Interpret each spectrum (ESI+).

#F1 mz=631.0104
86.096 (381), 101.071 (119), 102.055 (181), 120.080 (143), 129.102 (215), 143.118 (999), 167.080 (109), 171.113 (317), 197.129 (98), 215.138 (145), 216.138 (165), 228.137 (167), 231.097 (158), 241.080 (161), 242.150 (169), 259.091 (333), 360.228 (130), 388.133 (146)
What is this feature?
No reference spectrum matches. No formula scored well. Fragments with one fitting formula: 171.113 C8H15N2O2+, 143.118 C7H15N2O+, 129.102 C6H13N2O+, 120.080 C8H10N+, 102.055 C4H8NO2+, 101.071 C4H9N2O+, 86.096 C5H12N+. Often a marker: 86.096 (leucine or isoleucine immonium); isomers are possible. RT = 261 s

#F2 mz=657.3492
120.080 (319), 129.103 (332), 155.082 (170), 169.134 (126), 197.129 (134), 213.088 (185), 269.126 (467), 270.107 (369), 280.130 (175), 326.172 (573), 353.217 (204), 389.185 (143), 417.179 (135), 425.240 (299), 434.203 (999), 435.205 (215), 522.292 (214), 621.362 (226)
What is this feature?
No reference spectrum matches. No formula scored well. Fragments with one fitting formula: 169.134 C9H17N2O+, 155.082 C7H11N2O2+. RT = 258 s

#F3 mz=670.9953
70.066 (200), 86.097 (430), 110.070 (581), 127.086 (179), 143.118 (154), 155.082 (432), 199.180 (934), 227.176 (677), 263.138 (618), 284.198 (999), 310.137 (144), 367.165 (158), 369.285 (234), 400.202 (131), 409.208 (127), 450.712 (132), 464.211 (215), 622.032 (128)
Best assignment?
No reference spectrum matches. No formula scored well. Fragments with one fitting formula: 155.082 C7H11N2O2+, 143.118 C7H15N2O+, 127.086 C6H11N2O+, 86.097 C5H12N+. Often a marker: 86.097 (leucine or isoleucine immonium); isomers are possible. RT = 271 s

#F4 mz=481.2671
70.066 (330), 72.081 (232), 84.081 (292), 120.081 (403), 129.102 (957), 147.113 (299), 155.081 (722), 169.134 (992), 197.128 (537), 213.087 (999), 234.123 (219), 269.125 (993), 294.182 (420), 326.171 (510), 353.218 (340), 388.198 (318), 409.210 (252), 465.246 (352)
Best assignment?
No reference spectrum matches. No formula scored well. Fragments with one fitting formula: 169.134 C9H17N2O+, 155.081 C7H11N2O2+, 147.113 C6H15N2O2+, 129.102 C6H13N2O+, 120.081 C8H10N+, 84.081 C5H10N+, 72.081 C4H10N+. Often a marker: 120.081 (phenylalanine immonium), 84.081 (lysine or pipecolate immonium); isomers are possible. RT = 239 s

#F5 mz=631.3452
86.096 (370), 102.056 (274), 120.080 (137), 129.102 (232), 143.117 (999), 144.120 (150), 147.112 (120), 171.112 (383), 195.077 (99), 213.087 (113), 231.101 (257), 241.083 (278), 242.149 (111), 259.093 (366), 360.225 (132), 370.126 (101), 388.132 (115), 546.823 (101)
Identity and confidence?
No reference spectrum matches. No formula scored well. Fragments with one fitting formula: 171.112 C8H15N2O2+, 147.112 C6H15N2O2+, 143.117 C7H15N2O+, 129.102 C6H13N2O+, 120.080 C8H10N+, 86.096 C5H12N+. Often a marker: 86.096 (leucine or isoleucine immonium); isomers are possible. RT = 259 s

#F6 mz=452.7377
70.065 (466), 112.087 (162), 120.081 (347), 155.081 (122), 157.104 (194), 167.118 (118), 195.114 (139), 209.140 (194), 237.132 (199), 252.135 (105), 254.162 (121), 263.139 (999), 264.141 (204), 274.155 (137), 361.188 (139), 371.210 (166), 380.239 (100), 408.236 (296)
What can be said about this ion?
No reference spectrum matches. No formula scored well. Fragments with one fitting formula: 167.118 C9H15N2O+, 120.081 C8H10N+, 112.087 C5H10N3+, 70.065 C4H8N+. Often a marker: 120.081 (phenylalanine immonium), 70.065 (proline immonium); isomers are possible. RT = 241 s

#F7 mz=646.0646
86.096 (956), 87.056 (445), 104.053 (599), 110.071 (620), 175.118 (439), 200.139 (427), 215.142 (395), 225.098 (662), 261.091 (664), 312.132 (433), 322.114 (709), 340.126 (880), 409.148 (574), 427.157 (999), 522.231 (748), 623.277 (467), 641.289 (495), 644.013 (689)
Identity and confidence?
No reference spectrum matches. No formula scored well. Fragments with one fitting formula: 110.071 C5H8N3+, 87.056 C3H7N2O+, 86.096 C5H12N+. Often a marker: 110.071 (histidine immonium), 86.096 (leucine or isoleucine immonium); isomers are possible. RT = 287 s

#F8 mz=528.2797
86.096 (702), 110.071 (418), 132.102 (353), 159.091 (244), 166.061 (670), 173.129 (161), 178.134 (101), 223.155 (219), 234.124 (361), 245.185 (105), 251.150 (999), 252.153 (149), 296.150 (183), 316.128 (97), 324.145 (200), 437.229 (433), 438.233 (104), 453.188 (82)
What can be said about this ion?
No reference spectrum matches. No formula scored well. Fragments with one fitting formula: 173.129 C8H17N2O2+, 132.102 C6H14NO2+, 110.071 C5H8N3+, 86.096 C5H12N+. Often a marker: 110.071 (histidine immonium), 86.096 (leucine or isoleucine immonium); isomers are possible. RT = 256 s

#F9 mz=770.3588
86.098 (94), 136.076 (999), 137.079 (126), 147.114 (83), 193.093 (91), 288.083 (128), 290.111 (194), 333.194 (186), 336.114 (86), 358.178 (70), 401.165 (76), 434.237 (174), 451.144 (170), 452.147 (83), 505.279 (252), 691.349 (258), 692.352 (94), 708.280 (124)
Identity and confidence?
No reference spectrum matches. No formula scored well. Fragments with one fitting formula: 136.076 C8H10NO+. Often a marker: 136.076 (tyrosine immonium); isomers are possible. RT = 272 s

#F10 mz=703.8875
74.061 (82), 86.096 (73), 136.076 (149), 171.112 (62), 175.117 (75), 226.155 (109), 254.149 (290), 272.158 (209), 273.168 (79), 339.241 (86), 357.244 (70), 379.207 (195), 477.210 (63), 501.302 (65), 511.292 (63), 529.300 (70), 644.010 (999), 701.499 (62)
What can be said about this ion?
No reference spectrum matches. No formula scored well. Fragments with one fitting formula: 136.076 C8H10NO+, 86.096 C5H12N+. RT = 261 s

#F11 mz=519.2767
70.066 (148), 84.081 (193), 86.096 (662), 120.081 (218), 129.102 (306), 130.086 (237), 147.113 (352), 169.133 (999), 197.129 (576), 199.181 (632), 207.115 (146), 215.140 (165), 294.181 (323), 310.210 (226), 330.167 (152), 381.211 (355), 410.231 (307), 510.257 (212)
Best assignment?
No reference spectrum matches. No formula scored well. Fragments with one fitting formula: 147.113 C6H15N2O2+, 130.086 C6H12NO2+, 120.081 C8H10N+, 86.096 C5H12N+, 84.081 C5H10N+. Often a marker: 120.081 (phenylalanine immonium), 86.096 (leucine or isoleucine immonium), 84.081 (lysine or pipecolate immonium); isomers are possible. RT = 267 s

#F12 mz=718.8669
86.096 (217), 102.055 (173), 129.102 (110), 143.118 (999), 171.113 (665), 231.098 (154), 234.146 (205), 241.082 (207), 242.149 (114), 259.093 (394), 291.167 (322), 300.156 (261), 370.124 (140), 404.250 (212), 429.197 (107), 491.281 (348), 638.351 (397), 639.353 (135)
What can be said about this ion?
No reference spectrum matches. No formula scored well. Fragments with one fitting formula: 171.113 C8H15N2O2+, 143.118 C7H15N2O+, 102.055 C4H8NO2+, 86.096 C5H12N+. Often a marker: 86.096 (leucine or isoleucine immonium); isomers are possible. RT = 254 s

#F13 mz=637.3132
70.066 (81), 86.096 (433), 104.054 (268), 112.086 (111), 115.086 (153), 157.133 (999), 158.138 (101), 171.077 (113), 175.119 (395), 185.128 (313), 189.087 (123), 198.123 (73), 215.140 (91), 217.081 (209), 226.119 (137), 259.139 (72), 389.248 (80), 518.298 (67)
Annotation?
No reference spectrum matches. No formula scored well. Fragments with one fitting formula: 157.133 C8H17N2O+, 112.086 C5H10N3+, 86.096 C5H12N+. Often a marker: 86.096 (leucine or isoleucine immonium); isomers are possible. RT = 243 s

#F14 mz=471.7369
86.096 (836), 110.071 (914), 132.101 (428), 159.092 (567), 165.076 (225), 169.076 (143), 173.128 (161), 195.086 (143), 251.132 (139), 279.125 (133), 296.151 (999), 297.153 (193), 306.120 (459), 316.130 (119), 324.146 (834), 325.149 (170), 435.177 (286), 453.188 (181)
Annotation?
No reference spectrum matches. No formula scored well. Fragments with one fitting formula: 173.128 C8H17N2O2+, 169.076 C11H9N2+, 159.092 C10H11N2+, 110.071 C5H8N3+, 86.096 C5H12N+. Often a marker: 159.092 (tryptophan immonium), 110.071 (histidine immonium), 86.096 (leucine or isoleucine immonium); isomers are possible. RT = 240 s

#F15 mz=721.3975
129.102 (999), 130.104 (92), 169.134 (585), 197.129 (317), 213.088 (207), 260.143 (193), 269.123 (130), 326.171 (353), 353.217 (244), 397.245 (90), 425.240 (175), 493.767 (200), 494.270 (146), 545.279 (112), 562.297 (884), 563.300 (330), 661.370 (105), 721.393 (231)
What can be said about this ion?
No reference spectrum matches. Tentative formulas, best first: C31H57N6O13+ (score 0.11, explains 89%). Fragments with one fitting formula: 169.134 C9H17N2O+, 129.102 C6H13N2O+. RT = 242 s

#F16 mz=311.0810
92.049 (147, C6H6N+ from *c1ccc(N)cc1), 108.044 (378, C6H6NO+), 109.048 (23), 127.050 (35), 141.053 (40), 154.061 (96, C6H8N3O2+ from *Nc1cc(OC)nc(OC)n1), 155.068 (67), 156.011 (391, C6H6NO2S+ from *S(=O)(=O)c1ccc(N)cc1), 156.077 (999, C6H10N3O2+ from *Nc1cc(OC)nc(OC)n1), 157.015 (23), 157.048 (25), 157.079 (73), 173.059 (87), 218.023 (89, C6H8N3O4S+ from *S(=O)(=O)Nc1cc(OC)nc(OC)n1), 230.080 (40), 245.103 (109, C12H13N4O2+ (H2O2S lost)), 311.081 (176, precursor)
Which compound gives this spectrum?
Likely Sulfadimethoxine, COc1cc(NS(=O)(=O)c2ccc(N)cc2)nc(OC)n1 (C12H14N4O4S, [M+H]+). Estimated probability 0.79. RT = 265 s.
Ranked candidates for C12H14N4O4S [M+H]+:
- Sulfadimethoxine, COc1cc(NS(=O)(=O)c2ccc(N)cc2)nc(OC)n1 (0.79)
- sulphamoprine, COc1cc(OC)nc(NS(=O)(=O)c2ccc(N)cc2)n1 (0.09)
- Sulfadoxine, COc1ncnc(NS(=O)(=O)c2ccc(N)cc2)c1OC (0.05)
- other (0.07)

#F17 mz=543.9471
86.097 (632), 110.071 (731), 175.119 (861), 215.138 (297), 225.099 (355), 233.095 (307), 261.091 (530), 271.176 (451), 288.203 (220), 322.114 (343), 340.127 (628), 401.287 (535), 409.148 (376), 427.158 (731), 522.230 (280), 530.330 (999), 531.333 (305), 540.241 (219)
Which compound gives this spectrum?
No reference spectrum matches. No formula scored well. Fragments with one fitting formula: 110.071 C5H8N3+, 86.097 C5H12N+. Often a marker: 110.071 (histidine immonium), 86.097 (leucine or isoleucine immonium); isomers are possible. RT = 274 s

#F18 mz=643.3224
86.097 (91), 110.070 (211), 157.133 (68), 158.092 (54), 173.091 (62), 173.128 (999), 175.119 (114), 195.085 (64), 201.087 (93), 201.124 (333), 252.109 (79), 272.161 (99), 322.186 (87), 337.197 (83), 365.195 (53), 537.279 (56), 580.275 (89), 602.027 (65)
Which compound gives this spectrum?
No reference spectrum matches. No formula scored well. Fragments with one fitting formula: 173.091 C7H13N2O3+, 158.092 C6H12N3O2+, 157.133 C8H17N2O+, 86.097 C5H12N+. RT = 246 s

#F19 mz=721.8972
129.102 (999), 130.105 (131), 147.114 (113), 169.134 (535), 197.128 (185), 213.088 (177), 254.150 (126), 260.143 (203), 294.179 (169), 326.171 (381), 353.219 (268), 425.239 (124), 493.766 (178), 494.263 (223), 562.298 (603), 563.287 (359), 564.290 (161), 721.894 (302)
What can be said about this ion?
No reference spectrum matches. No formula scored well. Fragments with one fitting formula: 169.134 C9H17N2O+, 129.102 C6H13N2O+. RT = 243 s

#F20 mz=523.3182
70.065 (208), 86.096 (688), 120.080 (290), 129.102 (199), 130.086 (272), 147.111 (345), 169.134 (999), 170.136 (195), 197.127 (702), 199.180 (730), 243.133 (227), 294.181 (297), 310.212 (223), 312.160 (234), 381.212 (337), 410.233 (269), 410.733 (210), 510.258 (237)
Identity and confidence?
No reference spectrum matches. No formula scored well. Fragments with one fitting formula: 169.134 C9H17N2O+, 130.086 C6H12NO2+, 129.102 C6H13N2O+, 120.080 C8H10N+, 86.096 C5H12N+, 70.065 C4H8N+. Often a marker: 120.080 (phenylalanine immonium), 86.096 (leucine or isoleucine immonium), 70.065 (proline immonium); isomers are possible. RT = 269 s

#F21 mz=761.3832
155.081 (91, C7H11N2O2+), 172.070 (38), 201.124 (91, C9H17N2O3+), 229.116 (110), 241.132 (37), 263.104 (57, C14H11N6+), 269.125 (226), 270.107 (133), 280.131 (97, C14H14N7+), 337.154 (53, C20H21N2O3+), 388.195 (36), 389.183 (113, C20H21N8O+), 416.196 (37), 417.174 (72), 418.174 (39), 434.204 (999, C20H28N5O6+), 435.208 (231), 436.206 (62)
Best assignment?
Best ion formula, uncertain: C35H53N8O11+. Estimated probability 0.77. RT = 248 s.
Ranked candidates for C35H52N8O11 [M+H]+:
- CCC(C)C(NC(=O)C(N)CC(=O)O)C(=O)NC(C(=O)N1CCCC1C(=O)NCC(=O)NC(CC(N)=O)C(=O)NC(Cc1ccccc1)C(=O)O)C(C)C (in silico) (0.10)
- other (0.90)

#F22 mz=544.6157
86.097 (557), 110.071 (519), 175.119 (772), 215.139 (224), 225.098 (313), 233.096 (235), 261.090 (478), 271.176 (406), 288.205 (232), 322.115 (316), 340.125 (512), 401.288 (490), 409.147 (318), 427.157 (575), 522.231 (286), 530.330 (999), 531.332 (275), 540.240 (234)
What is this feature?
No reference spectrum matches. No formula scored well. Fragments with one fitting formula: 110.071 C5H8N3+, 86.097 C5H12N+. Often a marker: 110.071 (histidine immonium), 86.097 (leucine or isoleucine immonium); isomers are possible. RT = 273 s

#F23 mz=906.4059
157.134 (27), 185.128 (57, C9H17N2O2+), 198.124 (41), 226.119 (240), 260.106 (32), 278.117 (46), 358.143 (79), 375.170 (999), 376.174 (178), 377.168 (43), 401.204 (123), 419.162 (54), 456.246 (90), 504.252 (25), 506.210 (60), 532.244 (73), 904.468 (58), 906.404 (170, precursor)
What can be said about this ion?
Tentatively CSCCC(NC(=O)C(CCC(N)=O)NC(=O)C1CCCN1C(=O)C(CCSC)NC(=O)C(CC(=O)O)NC(=O)C(NC(=O)C(CC(C)C)NC(=O)C(C)N)C(C)O)C(=O)O or a related isomer (C37H63N9O13S2, [M+H]+). Estimated probability 0.52. RT = 240 s.
Ranked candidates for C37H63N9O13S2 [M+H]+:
- CSCCC(NC(=O)C(CCC(N)=O)NC(=O)C1CCCN1C(=O)C(CCSC)NC(=O)C(CC(=O)O)NC(=O)C(NC(=O)C(CC(C)C)NC(=O)C(C)N)C(C)O)C(=O)O (0.40)
- CSCCC(NC(=O)C(CCC(N)=O)NC(=O)C1CCCN1C(=O)C(CCSC)NC(=O)C(CC(=O)O)NC(=O)C(NC(=O)C(C)NC(=O)C(N)CC(C)C)C(C)O)C(=O)O (in silico) (0.03)
- other (0.57)

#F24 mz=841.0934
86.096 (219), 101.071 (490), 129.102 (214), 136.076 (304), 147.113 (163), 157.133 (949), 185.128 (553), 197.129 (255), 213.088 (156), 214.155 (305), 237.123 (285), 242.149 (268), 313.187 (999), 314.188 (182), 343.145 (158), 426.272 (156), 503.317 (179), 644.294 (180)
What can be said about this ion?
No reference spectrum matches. No formula scored well. Fragments with one fitting formula: 157.133 C8H17N2O+, 147.113 C6H15N2O2+, 136.076 C8H10NO+, 129.102 C6H13N2O+, 101.071 C4H9N2O+, 86.096 C5H12N+. Often a marker: 136.076 (tyrosine immonium), 86.096 (leucine or isoleucine immonium); isomers are possible. RT = 244 s

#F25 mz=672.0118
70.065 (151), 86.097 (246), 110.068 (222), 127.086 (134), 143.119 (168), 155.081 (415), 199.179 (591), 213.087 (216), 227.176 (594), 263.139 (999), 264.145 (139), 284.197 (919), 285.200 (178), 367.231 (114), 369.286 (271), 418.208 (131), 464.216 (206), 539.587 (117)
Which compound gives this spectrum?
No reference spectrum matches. No formula scored well. Fragments with one fitting formula: 155.081 C7H11N2O2+, 70.065 C4H8N+. Often a marker: 70.065 (proline immonium); isomers are possible. RT = 269 s

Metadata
Source: Homo sapiens
Instrument: maXis
Study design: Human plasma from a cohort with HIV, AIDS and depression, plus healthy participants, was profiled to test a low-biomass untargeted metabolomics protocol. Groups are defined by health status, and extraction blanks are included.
Sample metadata: method: C18 reverse phase, positive ESI, Bruker maXis Impact HD; material: blood plasma; clinical group: healthy; extract: ethanol-water (9:1)
Data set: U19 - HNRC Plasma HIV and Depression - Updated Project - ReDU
